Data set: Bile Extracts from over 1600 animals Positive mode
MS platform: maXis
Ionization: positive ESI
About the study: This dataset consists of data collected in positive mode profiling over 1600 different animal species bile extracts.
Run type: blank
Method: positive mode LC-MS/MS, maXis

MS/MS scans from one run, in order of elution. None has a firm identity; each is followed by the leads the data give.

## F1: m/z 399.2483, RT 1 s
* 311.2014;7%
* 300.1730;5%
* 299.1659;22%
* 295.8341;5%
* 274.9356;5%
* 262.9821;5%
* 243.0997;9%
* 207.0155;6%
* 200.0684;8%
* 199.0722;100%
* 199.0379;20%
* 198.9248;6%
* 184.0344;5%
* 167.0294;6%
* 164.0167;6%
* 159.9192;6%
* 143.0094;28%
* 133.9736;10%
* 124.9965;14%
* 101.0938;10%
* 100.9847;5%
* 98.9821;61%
[M+H]+ of C18H39O7P; best candidate, uncertain: Tri(butoxyethyl)phosphate, CCCCOCCOP(=O)(OCCOCCCC)OCCOCCCC. Class: Organic phosphoric acids and derivatives. A better scan would help confirm this. Confidence 0.52.
Candidates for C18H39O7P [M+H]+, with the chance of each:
56% Tri(butoxyethyl)phosphate, CCCCOCCOP(=O)(OCCOCCCC)OCCOCCCC
14% tris[1-(2-methylpropoxy)ethyl] phosphate, CC(C)COC(C)OP(=O)(OC(C)OCC(C)C)OC(C)OCC(C)C
4% tris(pentan-3-yloxymethyl) phosphate, CCC(CC)OCOP(=O)(OCOC(CC)CC)OCOC(CC)CC
26% other
Peak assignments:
143.0094 C2H8O5P+
199.0722 C6H16O5P+

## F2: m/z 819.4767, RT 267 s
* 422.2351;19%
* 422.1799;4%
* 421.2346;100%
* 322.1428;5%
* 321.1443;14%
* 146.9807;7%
Ion formula probably C36H78NaO14P2+. Confidence 0.82.

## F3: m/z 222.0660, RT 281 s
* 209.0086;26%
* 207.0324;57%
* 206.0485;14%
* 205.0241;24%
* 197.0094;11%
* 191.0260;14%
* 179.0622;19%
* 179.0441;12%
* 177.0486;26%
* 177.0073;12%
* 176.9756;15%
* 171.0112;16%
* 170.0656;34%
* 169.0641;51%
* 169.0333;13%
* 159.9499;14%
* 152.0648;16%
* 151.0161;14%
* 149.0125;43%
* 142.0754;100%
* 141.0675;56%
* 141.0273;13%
Ion formula probably C12H13ClNO+. This spectrum alone may not be enough to confirm it. Some main peaks are unassigned, so the spectrum may be mixed.
